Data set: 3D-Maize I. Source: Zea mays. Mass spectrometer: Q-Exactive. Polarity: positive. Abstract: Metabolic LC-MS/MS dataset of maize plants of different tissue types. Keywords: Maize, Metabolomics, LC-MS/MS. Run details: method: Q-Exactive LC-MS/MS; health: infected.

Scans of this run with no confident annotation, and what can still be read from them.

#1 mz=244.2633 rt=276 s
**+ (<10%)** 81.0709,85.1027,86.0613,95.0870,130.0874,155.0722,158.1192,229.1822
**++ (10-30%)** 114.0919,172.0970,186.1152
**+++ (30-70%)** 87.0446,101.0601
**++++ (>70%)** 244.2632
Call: Formula: undetermined. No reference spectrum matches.

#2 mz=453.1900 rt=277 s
**+ (<10%)** 135.0821,319.1159 [C15H20NaO6+],413.2724
**++++ (>70%)** 453.1881 [C24H30NaO7+ precursor]
Call: Best ion formula, uncertain: C24H30NaO7+. This scan alone may not settle the call. Estimated probability 0.90.

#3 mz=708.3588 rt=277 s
**++ (10-30%)** 102.0928,147.0460,167.0817 [C8H11N2O2+],168.1040,185.1285 [C9H17N2O2+],195.1127 [C10H15N2O2+],213.1263 [C13H15N3+•],223.1106 [C14H13N3+•],251.1389 [C13H19N2O3+],270.0765 [C15H12NO4+],293.1859 [C16H25N2O3+],317.1490
**+++ (30-70%)** 210.1491 [C12H20NO2+]
**++++ (>70%)** 122.0602 [C7H8NO+]
Call: Best ion formula, uncertain: C37H50N5O9+. Estimated probability 0.52.

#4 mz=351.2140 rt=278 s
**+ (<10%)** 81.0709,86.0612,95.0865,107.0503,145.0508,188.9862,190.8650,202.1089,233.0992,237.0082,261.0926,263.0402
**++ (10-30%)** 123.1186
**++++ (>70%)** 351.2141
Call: Ion formula C18H32NaO5+; adduct and structure open. This ion alone may not settle the call.

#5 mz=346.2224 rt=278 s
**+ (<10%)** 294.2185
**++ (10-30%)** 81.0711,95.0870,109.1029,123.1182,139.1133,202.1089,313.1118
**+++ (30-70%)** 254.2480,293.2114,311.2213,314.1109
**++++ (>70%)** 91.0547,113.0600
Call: Best ion formula, uncertain: C17H32NO6+.

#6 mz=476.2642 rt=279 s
**+ (<10%)** 81.0340 [C5H5O+],129.0547,151.0755 [C9H11O2+],279.1226 [C15H19O5+],298.1361
**++ (10-30%)** 134.0682
**+++ (30-70%)** 297.1330 [C15H21O6+]
**++++ (>70%)** 133.0649 [C9H9O+]
Call: Best ion formula, uncertain: C26H38NO7+. Estimated probability 0.52.

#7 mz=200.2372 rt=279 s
**+ (<10%)** 81.0712,85.0662,85.1025,88.9695,101.0602,128.9511,131.9750,135.9469,146.9634,149.9864,153.9574,158.9639
**++ (10-30%)** 128.1435 [C8H18N+ (C5H12 lost)]
**++++ (>70%)** 200.2373 [C13H30N+ precursor]
Call: Best ion formula, uncertain: C13H30N+. The call may need more than this one scan. Estimated probability 0.69.

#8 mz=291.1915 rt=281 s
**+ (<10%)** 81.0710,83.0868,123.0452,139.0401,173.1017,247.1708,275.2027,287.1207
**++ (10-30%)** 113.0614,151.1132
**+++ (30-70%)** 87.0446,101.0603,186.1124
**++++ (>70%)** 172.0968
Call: Small ions: 101.0603 C5H9O2+, 87.0446 C4H7O2+. Formula candidates: C13H27N2O5+ 0.30. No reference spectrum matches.
